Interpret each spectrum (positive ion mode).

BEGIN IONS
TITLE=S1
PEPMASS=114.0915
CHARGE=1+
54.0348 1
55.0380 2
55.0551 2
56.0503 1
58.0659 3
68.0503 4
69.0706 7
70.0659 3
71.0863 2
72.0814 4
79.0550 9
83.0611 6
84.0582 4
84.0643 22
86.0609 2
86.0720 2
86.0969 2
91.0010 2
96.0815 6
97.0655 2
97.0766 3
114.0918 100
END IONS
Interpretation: Mass differences fit H2O to 96.0815, H2O + NH3 to 79.0550, CH3NO to 69.0706, C2H6O to 68.0503. Ion formula C6H12NO+; adduct and structure open. (p = 1.00). Retention 4.9 min.

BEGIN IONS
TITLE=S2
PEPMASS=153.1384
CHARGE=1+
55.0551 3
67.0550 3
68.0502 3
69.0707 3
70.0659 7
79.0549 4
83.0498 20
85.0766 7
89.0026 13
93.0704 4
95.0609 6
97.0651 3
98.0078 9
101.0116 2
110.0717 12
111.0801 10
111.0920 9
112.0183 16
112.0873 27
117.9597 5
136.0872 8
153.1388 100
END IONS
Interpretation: Mass differences fit C3H6 to 111.0920, C5H8 to 85.0766. Ion formula C9H17N2+; adduct and structure open. Another ion of the same compound would help confirm this. Retention 4.6 min.

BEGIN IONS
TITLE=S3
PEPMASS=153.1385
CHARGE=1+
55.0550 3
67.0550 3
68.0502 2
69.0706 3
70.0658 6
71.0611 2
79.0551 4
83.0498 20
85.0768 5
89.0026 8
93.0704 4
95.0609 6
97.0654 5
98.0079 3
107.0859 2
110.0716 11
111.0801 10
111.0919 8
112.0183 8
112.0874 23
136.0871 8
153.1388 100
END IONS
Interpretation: Mass differences fit C3H6 to 111.0919, C5H8 to 85.0768. Best ion formula, uncertain: C9H17N2+. A better scan would help confirm this. Retention 5.0 min.

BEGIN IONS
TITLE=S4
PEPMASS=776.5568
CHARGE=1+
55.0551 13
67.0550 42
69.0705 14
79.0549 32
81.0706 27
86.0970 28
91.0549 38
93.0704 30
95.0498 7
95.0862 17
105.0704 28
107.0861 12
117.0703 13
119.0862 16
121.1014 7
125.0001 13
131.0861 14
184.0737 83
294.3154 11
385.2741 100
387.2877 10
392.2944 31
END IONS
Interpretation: Best ion formula, uncertain: C45H79NO7P+. Likely class: Glycerophospholipids. (p = 0.85). Retention 4.7 min.

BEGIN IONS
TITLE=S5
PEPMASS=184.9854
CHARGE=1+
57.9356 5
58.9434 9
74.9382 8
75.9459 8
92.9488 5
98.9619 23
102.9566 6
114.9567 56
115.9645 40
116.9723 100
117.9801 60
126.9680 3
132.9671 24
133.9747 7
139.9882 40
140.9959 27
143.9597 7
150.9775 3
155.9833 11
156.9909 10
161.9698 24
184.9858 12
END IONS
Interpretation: Reads as inorganic or metal-containing ion. (p = 0.80). Retention 4.2 min.

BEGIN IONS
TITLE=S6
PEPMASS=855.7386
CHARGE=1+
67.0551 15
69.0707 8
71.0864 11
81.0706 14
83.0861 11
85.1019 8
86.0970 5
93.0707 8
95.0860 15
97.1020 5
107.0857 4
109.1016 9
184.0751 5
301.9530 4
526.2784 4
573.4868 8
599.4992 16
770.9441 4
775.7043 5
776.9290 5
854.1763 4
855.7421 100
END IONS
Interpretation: Best ion formula, uncertain: C50H99N2O8+. A better scan would help confirm this. (p = 0.73). Retention 5.0 min.

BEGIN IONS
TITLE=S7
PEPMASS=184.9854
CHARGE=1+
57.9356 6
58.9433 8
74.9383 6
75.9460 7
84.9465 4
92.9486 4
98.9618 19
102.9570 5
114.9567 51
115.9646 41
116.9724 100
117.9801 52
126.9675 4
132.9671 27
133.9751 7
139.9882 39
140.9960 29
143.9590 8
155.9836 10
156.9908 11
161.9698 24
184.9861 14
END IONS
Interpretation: Reads as inorganic or metal-containing ion. (p = 0.80). Retention 4.7 min.

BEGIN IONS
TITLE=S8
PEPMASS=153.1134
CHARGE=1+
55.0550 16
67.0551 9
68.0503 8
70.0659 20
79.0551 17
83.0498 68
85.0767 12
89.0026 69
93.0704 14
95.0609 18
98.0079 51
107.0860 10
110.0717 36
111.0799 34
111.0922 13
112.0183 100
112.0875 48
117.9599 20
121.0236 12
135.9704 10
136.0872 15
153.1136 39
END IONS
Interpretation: Mass differences fit NH3 to 136.0872. Best ion formula, uncertain: C7H13N4+. Retention 4.5 min.

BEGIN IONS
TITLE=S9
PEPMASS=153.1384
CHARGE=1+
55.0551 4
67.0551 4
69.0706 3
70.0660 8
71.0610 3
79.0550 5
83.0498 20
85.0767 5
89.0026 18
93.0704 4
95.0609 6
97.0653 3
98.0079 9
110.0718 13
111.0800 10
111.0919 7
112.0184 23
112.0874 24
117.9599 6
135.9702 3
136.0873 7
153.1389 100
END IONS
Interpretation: Mass differences fit C3H6 to 111.0919, C5H8 to 85.0767. Ion formula C9H17N2+; adduct and structure open. Another ion of the same compound would help confirm this. Retention 4.4 min.

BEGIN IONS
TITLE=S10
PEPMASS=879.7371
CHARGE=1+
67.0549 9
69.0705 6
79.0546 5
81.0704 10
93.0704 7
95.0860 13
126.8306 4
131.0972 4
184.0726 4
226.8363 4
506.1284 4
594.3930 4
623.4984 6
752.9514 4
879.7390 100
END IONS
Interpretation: Best ion formula, uncertain: C52H99N2O8+. (p = 0.56). Retention 5.2 min.

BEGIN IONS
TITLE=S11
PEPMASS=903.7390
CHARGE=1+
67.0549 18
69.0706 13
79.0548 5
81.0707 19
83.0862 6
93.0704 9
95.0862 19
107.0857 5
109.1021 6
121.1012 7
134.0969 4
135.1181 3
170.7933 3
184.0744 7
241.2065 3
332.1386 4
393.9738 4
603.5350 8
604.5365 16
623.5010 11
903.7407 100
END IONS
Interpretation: By mass alone: 95.0862 C7H11+, 93.0704 C7H9+, 81.0707 C6H9+, 69.0706 C5H9+, 67.0549 C5H7+. Formula: undetermined. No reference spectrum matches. Retention 4.6 min.

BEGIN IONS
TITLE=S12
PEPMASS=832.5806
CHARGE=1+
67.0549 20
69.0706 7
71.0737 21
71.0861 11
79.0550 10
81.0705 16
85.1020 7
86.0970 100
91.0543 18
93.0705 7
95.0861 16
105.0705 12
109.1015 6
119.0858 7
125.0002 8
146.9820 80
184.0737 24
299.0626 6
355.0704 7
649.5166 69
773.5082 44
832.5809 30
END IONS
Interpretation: Ion C46H84NNaO8P+, likely [M+Na]+ of C46H84NO8P; structure open. Likely class: Glycerophospholipids. (p = 0.71). Retention 4.9 min.

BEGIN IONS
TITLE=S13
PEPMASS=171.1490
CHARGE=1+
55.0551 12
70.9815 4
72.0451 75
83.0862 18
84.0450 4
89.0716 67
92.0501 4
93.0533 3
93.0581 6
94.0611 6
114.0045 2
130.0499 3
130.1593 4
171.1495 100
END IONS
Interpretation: Ion C9H19N2O+, likely [M+H]+ of C9H18N2O; structure open. (p = 0.88). Retention 4.6 min.
Possible structures for C9H18N2O [M+H]+ (probability): 3-Cyclohexyl-1,1-dimethylurea, CN(C)C(=O)NC1CCCCC1: 0.27 | not listed: 0.73

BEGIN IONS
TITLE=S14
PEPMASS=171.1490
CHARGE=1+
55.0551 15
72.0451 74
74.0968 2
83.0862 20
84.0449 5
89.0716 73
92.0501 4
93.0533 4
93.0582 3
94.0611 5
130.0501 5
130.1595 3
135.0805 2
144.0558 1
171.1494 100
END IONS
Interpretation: Ion C9H19N2O+, likely [M+H]+ of C9H18N2O; structure open. (p = 0.88). Retention 4.8 min.
Possible structures for C9H18N2O [M+H]+ (probability): 3-Cyclohexyl-1,1-dimethylurea, CN(C)C(=O)NC1CCCCC1: 0.27 | not listed: 0.73

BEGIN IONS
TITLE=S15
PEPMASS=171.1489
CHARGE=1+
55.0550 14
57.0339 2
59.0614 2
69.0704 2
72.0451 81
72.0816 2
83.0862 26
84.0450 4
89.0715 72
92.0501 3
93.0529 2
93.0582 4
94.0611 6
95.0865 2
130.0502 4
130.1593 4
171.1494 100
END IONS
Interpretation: Ion C9H19N2O+, likely [M+H]+ of C9H18N2O; structure open. (p = 0.88). Retention 5.2 min.
Possible structures for C9H18N2O [M+H]+ (probability): 3-Cyclohexyl-1,1-dimethylurea, CN(C)C(=O)NC1CCCCC1: 0.27 | not listed: 0.73

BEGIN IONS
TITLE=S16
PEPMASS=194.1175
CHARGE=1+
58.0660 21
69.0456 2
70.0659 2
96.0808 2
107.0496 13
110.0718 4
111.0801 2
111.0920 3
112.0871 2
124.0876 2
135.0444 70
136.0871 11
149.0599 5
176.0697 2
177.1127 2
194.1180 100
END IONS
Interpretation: Mass differences fit C3H9N to 135.0444. Ion C11H16NO2+, likely [M]+ of C11H16NO2; structure open. (p = 0.85). Retention 4.6 min.
Possible structures for C11H16NO2 [M]+ (probability): (4-carboxyphenyl)methyl-trimethylazanium, C[N+](C)(C)Cc1ccc(C(=O)O)cc1: 0.57 | (3-carboxyphenyl)methyl-trimethylazanium, C[N+](C)(C)Cc1cccc(C(=O)O)c1: 0.06 | not listed: 0.37

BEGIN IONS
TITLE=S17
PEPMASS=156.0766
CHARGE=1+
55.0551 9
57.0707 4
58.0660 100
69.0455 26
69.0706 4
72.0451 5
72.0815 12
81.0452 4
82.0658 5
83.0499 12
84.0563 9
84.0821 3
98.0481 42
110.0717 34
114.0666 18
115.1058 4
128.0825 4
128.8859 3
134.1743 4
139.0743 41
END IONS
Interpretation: Mass differences fit C2H2O to 114.0666, CH2O2 to 110.0717. Ion C6H10N3O2+, likely [M+H]+ of C6H9N3O2; structure open. (p = 0.74). Retention 4.7 min.
Possible structures for C6H9N3O2 [M+H]+ (probability): histidine, NC(Cc1c[nH]cn1)C(=O)O: 0.36 | not listed: 0.64

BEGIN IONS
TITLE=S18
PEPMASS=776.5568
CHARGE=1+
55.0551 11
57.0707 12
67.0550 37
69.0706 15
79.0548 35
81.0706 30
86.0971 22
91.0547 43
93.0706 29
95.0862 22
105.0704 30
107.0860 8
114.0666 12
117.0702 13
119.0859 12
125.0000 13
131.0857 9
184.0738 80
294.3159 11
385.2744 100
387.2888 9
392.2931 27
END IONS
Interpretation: Best ion formula, uncertain: C45H79NO7P+. Likely class: Glycerophospholipids. (p = 0.85). Retention 5.1 min.

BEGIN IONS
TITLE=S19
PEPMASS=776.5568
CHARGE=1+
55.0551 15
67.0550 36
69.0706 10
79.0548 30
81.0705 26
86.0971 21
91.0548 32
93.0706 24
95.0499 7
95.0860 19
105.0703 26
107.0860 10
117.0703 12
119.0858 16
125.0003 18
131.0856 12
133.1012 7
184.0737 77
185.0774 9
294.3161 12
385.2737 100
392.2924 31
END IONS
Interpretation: Best ion formula, uncertain: C45H79NO7P+. Likely class: Glycerophospholipids. (p = 0.85). Retention 4.9 min.

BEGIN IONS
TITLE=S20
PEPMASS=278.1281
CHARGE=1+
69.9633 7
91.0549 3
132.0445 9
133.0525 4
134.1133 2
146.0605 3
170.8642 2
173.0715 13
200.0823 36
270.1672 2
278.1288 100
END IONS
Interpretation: Mass differences fit C6H6 to 200.0823. Likely Coelenteramine, Nc1ncc(-c2ccc(O)cc2)nc1Cc1ccccc1 (C17H15N3O, [M+H]+). Likely class: Phenols. (p = 0.71). Retention 4.3 min.
Possible structures for C17H15N3O [M+H]+ (probability): Coelenteramine, Nc1ncc(-c2ccc(O)cc2)nc1Cc1ccccc1: 0.71 | not listed: 0.29

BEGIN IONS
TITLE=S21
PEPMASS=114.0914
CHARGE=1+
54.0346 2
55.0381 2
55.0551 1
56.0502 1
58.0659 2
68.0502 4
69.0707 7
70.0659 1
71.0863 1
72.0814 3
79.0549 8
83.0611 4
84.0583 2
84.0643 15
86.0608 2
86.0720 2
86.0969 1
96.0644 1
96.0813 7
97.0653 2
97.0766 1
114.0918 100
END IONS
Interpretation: Mass differences fit H2O to 96.0813, H2O + NH3 to 79.0549, CH3NO to 69.0707, C2H6O to 68.0502. Ion formula C6H12NO+; adduct and structure open. (p = 1.00). Retention 4.5 min.

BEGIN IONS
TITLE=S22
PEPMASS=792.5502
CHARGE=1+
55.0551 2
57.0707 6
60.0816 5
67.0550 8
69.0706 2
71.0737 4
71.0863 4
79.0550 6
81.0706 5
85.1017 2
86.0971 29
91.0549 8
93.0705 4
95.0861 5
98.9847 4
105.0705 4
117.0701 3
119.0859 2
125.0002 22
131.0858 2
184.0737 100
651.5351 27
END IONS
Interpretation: Mass differences fit C2H8NO4P to 651.5351. Best ion formula, uncertain: C45H79NO8P+. Likely class: Glycerophospholipids. (p = 0.85). Retention 4.3 min.

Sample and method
Source: Mus musculus
Mass spectrometer: Q Exactive Plus
Latitude and longitude as deposited: 35.19 N, 97.44 W
Health: influenza
Treatment: influenza A virus infection
Method: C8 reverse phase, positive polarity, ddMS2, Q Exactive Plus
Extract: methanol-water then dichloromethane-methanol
Material: lung tissue
Title: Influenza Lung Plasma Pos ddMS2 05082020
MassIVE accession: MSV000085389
